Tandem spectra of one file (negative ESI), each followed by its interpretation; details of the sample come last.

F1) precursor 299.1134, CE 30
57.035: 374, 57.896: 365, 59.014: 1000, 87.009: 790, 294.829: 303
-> Ion formula probably C14H19O7-. Estimated probability 0.54. The spectrum may be mixed. tR 8.9 min.
Peaks: 57.035 C3H5O-; 59.014 C2H3O2-; 87.009 C3H3O3-

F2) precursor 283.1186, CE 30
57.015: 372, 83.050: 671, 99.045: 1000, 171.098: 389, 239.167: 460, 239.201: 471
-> Ion formula C14H19O6-; adduct and structure open. This scan alone may not settle the call. The spectrum may be mixed. tR 8.9 min.

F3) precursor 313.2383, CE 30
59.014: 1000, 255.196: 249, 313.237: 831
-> Ion formula probably C18H33O4-. Estimated probability 0.53. The spectrum may be mixed. tR 8.9 min.
Peaks: 59.014 C2H3O2-; 255.196 C15H27O3- loss of C3H6O; 313.237 C18H33O4- precursor

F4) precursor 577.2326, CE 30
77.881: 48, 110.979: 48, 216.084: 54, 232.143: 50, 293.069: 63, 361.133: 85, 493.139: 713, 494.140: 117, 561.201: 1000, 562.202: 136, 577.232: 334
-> Candidate ion formulas, none certain: C27H37N4O8S-, score 0.16. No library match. tR 8.9 min.

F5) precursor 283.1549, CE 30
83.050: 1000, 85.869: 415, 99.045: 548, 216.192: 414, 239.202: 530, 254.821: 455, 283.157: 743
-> Ion formula probably C15H23O5-. The spectrum may be mixed. tR 8.9 min.

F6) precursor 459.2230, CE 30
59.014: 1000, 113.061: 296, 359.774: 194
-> Ion formula probably C22H35O10-. Estimated probability 0.55. The spectrum may be mixed. tR 8.9 min.
Peaks: 59.014 C2H3O2-; 113.061 C6H9O2-

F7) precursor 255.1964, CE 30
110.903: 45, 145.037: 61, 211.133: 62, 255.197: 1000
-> Ion formula probably C15H27O3-. The spectrum may be mixed. tR 8.9 min.

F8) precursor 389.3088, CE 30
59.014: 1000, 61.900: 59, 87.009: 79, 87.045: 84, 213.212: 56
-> Candidate ion formulas, none certain: C22H45O3S-, score 0.74. If right, neutral C22H46O3S, [M-H]-. Assuming C22H45O3S-: fragments: 87.045 C4H7O2-, 87.009 C3H3O3-, 59.014 C2H3O2-. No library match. The spectrum may be mixed. tR 8.9 min.

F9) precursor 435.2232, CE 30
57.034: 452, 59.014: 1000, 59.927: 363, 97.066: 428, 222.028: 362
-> Ion formula probably C20H35O10-. Estimated probability 0.64. tR 8.9 min.
Peaks: 57.034 C3H5O-; 59.014 C2H3O2-; 97.066 C6H9O-

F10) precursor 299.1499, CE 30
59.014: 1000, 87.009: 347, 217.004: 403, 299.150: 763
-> Ion formula C15H23O6-; adduct and structure open. This scan alone may not settle the call. Estimated probability 0.95. The spectrum may be mixed. tR 8.9 min.
Peaks: 59.014 C2H3O2-; 87.009 C3H3O3-; 299.150 C15H23O6- precursor

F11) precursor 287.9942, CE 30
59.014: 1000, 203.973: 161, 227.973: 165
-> Mass differences fit C2H4O2 to 227.973. Candidate ion formulas, none certain: C8H8N3O5P2-, score 0.65; C6H11NO8PS-, score 0.21. If right, neutral C8H9N3O5P2, [M-H]-. Assuming C8H8N3O5P2-: fragment formulas: 227.973 C6H4N3O3P2-, 203.973 C4H4N3O3P2-, 59.014 C2H3O2-. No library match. tR 8.9 min.

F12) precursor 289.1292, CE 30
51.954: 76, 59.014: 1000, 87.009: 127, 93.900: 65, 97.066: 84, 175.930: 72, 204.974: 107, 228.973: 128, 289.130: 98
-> Ion formula probably C13H21O7-. Estimated probability 0.80. The spectrum may be mixed. tR 8.9 min.
Peaks: 59.014 C2H3O2-; 87.009 C3H3O3-; 97.066 C6H9O-; 289.130 C13H21O7- precursor

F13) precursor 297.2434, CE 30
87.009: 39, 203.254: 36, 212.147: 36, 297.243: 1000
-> Ion formula probably C18H33O3-. This scan alone may not settle the call. tR 8.9 min.

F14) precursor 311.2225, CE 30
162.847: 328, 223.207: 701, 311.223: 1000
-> Ion formula probably C18H31O4-. This scan alone may not settle the call. Estimated probability 0.88. The spectrum may be mixed. tR 8.9 min.
Peaks: 223.207 C15H27O- loss of C3H4O3; 311.223 C18H31O4- precursor

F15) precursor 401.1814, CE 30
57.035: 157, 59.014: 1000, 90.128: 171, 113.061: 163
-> Ion formula probably C19H29O9-. Estimated probability 0.84. The spectrum may be mixed. tR 8.9 min.
Peaks: 57.035 C3H5O-; 59.014 C2H3O2-; 113.061 C6H9O2-

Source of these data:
Source: Caenorhabditis elegans
Instrument: Thermo Orbitrap ID-X Tribrid
Preparation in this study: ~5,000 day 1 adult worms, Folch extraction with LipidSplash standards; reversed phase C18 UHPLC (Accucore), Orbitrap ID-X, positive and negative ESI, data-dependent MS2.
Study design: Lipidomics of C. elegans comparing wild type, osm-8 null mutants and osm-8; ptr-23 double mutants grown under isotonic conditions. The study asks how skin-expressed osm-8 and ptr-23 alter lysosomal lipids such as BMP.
Sample metadata: material: whole worms (day 1 adults); medium: NGM plates with OP50, 51 mM NaCl; time: day 1 adult; genotype: osm-8(dr170) ptr-23(dr180) double mutant; method: negative mode lipidomics, C18
Study: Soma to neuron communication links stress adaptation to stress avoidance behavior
